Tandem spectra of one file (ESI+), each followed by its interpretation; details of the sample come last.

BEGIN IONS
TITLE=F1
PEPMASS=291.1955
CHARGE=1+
71.0859 74 C5H11+
93.0699 74 C7H9+
95.0492 74 C6H7O+
95.0856 77 C7H11+
107.0857 76 C8H11+
143.1070 73 C8H15O2+
168.1020 88
273.1854 95 C18H25O2+ (loss of H2O)
275.2011 85
291.1956 100 C18H27O3+ precursor
END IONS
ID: Likely formula C18H26O3 ([M+H]+, ion C18H27O3+). RT 4.5 min.

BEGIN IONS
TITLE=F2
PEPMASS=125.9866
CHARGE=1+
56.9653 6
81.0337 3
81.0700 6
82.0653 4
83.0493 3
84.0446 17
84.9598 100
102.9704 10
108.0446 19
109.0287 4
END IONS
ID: Reads as calcium adduct ion (CaC3H4NO2+). RT 4.5 min.

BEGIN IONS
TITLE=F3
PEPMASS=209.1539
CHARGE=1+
57.0704 2 C4H9+
87.0442 2 C4H7O2+
93.0700 1 C7H9+
105.0337 6 C7H5O+
107.0856 2 C8H11+
149.0600 12
151.0757 1 C9H11O2+ (loss of C4H10)
153.0913 2 C9H13O2+ (loss of C4H8)
193.1229 5 C12H17O2+ (loss of CH4)
209.1540 100 C13H21O2+ precursor
END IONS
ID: Likely formula C13H20O2 ([M+H]+, ion C13H21O2+). RT 4.5 min.
Ranked candidates for C13H20O2 [M+H]+: 12% CC(=O)C=CC12OC1(C)CCCC2(C)C | 6% CC1=CC(=O)CC(C)(C)C1C=CC(C)O | 82% none of these

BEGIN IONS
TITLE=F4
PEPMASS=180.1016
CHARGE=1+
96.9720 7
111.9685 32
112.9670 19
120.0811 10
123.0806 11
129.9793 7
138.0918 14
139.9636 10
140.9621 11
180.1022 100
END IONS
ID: Likely formula C10H13NO2 ([M+H]+, ion C10H14NO2+). RT 4.5 min.

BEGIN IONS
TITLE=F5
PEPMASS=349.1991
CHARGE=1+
71.0858 6 C5H11+
81.0700 7 C6H9+
91.0543 16 C7H7+
95.0855 7 C7H11+
113.0599 20 C6H9O2+
221.1150 11 C11H18NaO3+
223.0943 11 C10H16NaO4+
256.2636 7
295.2267 6
349.1988 100 C18H30NaO5+ precursor
END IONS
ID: Likely formula C18H30O5 ([M+Na]+, ion C18H30NaO5+). A better scan would help confirm this. RT 4.5 min.

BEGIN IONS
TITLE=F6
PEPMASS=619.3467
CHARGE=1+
148.0736 26 C7H11NNaO+
184.0738 3
202.0844 98 C10H13NNaO2+
203.0878 10
315.1680 100 C16H24N2NaO3+
316.1715 18
327.1680 19 C17H24N2NaO3+
328.1714 4
END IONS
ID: Likely Stercobilinogen, CCC1C(=O)NC(Cc2[nH]c(Cc3[nH]c(CC4NC(=O)C(C)C4CC)c(C)c3CCC(=O)O)c(CCC(=O)O)c2C)C1C (C33H48N4O6, [M+Na]+). RT 4.5 min.
Ranked candidates for C33H48N4O6 [M+Na]+: 77% Stercobilinogen, CCC1C(=O)NC(Cc2[nH]c(Cc3[nH]c(CC4NC(=O)C(C)C4CC)c(C)c3CCC(=O)O)c(CCC(=O)O)c2C)C1C | 23% none of these

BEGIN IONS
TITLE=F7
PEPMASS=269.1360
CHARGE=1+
69.0702 1 C5H9+
81.0701 2 C6H9+
93.0700 2 C7H9+
95.0856 2 C7H11+
109.1014 2 C8H13+
113.0964 2 C7H13O+
121.1014 2 C9H13+
167.0682 2 C7H12NaO3+
167.0858 12
269.1361 100 C12H22NaO5+ precursor
END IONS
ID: Tentative composition C12H22NaO5+. RT 4.5 min.

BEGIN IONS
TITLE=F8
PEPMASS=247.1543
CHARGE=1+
57.0704 20 C4H9+
71.0131 26 C3H3O2+
89.0234 100 C3H5O3+
90.0267 4
124.0872 19
145.0863 9 C7H13O3+
END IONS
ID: Tentatively dibutyl (s)-malate, CCCCOC(=O)CC(O)C(=O)OCCCC (C12H22O5, [M+H]+). Class: Hydroxy acids and derivatives. RT 4.5 min.
Ranked candidates for C12H22O5 [M+H]+: 67% dibutyl (s)-malate, CCCCOC(=O)CC(O)C(=O)OCCCC | 33% none of these

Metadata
Species: Homo sapiens
MS platform: Q Exactive
Study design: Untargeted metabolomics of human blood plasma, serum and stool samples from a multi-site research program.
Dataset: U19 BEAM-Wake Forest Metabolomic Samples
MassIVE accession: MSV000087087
